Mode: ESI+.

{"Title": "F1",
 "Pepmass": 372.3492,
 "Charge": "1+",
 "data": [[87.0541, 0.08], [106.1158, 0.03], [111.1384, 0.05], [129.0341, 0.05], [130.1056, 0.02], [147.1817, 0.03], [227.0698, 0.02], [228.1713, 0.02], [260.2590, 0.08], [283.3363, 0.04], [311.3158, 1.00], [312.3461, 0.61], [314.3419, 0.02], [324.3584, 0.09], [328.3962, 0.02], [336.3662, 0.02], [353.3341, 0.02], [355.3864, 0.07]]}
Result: Tentative composition C22H46NO3+. Observed at 11.4 min.

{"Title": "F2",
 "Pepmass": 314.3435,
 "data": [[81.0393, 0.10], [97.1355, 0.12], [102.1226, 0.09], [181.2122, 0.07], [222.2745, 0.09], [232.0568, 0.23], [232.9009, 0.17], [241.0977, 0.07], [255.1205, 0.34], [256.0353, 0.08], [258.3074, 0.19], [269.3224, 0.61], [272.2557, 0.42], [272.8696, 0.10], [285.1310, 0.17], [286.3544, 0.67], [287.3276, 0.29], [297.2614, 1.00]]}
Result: Tentative composition C20H44NO+. A better scan would help confirm this. Much of the strong signal is not assigned to this ion. Observed at 11.4 min.

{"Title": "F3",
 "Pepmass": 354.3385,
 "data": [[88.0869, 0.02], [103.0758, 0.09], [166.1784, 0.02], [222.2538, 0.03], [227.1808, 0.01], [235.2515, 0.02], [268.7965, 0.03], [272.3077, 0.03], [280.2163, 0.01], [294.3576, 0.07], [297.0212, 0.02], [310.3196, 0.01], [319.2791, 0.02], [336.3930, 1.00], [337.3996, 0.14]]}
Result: Tentative composition C22H44NO2+. A better scan would help confirm this. Much of the strong signal is not assigned to this ion. Observed at 11.3 min.

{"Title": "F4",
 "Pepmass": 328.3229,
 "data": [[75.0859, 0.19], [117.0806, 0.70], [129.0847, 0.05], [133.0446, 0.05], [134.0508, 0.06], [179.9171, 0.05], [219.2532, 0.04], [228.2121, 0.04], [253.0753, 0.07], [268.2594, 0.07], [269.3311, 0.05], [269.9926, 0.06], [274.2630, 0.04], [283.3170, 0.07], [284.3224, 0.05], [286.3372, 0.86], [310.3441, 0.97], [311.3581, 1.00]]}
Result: Tentative composition C20H42NO2+. Much of the strong signal is not assigned to this ion. Observed at 11.2 min.

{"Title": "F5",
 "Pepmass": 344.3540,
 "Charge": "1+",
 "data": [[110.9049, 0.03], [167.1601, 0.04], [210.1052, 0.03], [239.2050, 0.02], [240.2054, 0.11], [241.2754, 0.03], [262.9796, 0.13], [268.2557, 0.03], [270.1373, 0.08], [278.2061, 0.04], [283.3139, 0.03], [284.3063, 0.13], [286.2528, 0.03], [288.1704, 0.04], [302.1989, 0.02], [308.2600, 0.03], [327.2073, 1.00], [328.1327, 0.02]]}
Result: Tentative composition C21H46NO2+. Much of the strong signal is not assigned to this ion. Observed at 11.1 min.

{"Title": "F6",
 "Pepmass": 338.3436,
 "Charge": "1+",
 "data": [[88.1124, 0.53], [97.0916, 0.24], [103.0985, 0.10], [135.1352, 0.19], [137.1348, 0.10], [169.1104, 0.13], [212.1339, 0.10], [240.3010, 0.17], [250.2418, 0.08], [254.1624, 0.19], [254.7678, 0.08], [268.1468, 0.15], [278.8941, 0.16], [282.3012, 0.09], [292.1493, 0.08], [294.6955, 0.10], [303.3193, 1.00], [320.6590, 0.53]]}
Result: Tentative composition C22H44NO+. A better scan would help confirm this. Much of the strong signal is not assigned to this ion. Observed at 11.4 min.

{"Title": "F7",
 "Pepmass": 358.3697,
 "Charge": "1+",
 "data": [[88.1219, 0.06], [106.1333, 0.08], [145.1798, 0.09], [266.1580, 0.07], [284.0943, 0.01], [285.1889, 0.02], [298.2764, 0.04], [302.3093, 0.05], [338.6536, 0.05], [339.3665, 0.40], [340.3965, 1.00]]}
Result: Tentative composition C22H48NO2+. Observed at 11.3 min.

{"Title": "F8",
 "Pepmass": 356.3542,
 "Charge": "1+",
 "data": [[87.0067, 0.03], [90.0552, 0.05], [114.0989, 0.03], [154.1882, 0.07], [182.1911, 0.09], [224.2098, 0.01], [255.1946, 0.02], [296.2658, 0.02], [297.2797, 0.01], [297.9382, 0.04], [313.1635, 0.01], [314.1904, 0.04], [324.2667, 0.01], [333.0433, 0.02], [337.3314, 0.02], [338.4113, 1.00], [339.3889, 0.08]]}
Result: The ion is C22H46NO2+. Observed at 11.5 min.

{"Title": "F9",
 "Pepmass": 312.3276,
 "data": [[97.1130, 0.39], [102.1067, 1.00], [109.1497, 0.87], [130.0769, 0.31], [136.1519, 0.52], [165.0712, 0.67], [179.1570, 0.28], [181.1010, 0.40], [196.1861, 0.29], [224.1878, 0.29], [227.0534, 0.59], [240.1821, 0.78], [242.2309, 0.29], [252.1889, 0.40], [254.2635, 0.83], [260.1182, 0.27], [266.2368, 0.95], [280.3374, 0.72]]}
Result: The ion is C20H42NO+. A better scan would help confirm this. Much of the strong signal is not assigned to this ion. Observed at 11.4 min.

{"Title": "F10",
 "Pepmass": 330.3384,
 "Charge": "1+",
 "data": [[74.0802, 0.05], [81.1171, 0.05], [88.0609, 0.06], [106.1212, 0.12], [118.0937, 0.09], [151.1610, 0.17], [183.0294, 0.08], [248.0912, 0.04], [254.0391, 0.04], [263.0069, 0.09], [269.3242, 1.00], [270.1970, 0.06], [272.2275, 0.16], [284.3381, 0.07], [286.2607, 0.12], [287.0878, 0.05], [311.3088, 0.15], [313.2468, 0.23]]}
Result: Tentative composition C20H44NO2+. Much of the strong signal is not assigned to this ion. Observed at 11.5 min.

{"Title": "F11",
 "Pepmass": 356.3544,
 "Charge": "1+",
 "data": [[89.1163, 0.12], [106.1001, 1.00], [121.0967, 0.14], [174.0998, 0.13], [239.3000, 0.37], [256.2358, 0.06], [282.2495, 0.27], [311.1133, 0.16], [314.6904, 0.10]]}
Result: Tentative composition C22H46NO2+. Much of the strong signal is not assigned to this ion. Observed at 11.3 min.

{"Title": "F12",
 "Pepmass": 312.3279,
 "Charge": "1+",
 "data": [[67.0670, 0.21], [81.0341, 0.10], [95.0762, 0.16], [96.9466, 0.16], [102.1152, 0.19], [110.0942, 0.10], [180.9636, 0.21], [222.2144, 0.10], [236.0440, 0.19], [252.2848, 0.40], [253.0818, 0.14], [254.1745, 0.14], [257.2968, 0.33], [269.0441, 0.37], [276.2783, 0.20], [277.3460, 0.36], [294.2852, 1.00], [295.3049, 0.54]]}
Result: The ion is C20H42NO+. A better scan would help confirm this. Much of the strong signal is not assigned to this ion. Observed at 11.1 min.

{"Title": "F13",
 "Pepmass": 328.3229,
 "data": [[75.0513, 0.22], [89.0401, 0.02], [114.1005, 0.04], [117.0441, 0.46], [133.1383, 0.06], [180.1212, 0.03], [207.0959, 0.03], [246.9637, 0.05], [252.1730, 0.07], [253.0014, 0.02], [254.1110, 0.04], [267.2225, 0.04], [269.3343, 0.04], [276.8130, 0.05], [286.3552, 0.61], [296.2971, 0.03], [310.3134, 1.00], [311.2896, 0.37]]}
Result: The ion is C20H42NO2+. Much of the strong signal is not assigned to this ion. Observed at 11.4 min.

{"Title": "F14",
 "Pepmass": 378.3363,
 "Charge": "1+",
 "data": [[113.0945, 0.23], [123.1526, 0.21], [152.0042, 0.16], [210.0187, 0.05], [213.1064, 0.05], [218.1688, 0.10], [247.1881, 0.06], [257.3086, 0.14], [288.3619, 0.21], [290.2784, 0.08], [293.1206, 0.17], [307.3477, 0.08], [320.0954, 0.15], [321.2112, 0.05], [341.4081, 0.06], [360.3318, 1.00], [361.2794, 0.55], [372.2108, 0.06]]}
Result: The ion is C22H45NNaO2+. This ion alone may not settle the call. Much of the strong signal is not assigned to this ion. Observed at 11.4 min.

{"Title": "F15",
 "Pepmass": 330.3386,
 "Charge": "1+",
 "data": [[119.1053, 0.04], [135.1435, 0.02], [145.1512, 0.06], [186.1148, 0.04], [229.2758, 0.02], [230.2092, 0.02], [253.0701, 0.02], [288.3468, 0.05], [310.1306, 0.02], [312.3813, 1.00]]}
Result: Tentative composition C20H44NO2+. Much of the strong signal is not assigned to this ion. Observed at 11.3 min.

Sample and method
Source: Homo sapiens
Mass spectrometer: LTQ Orbitrap Velos
Strain: HEK293T
Time: 48 h
Treatment: viral protein E plasmid
Material: cells
Project: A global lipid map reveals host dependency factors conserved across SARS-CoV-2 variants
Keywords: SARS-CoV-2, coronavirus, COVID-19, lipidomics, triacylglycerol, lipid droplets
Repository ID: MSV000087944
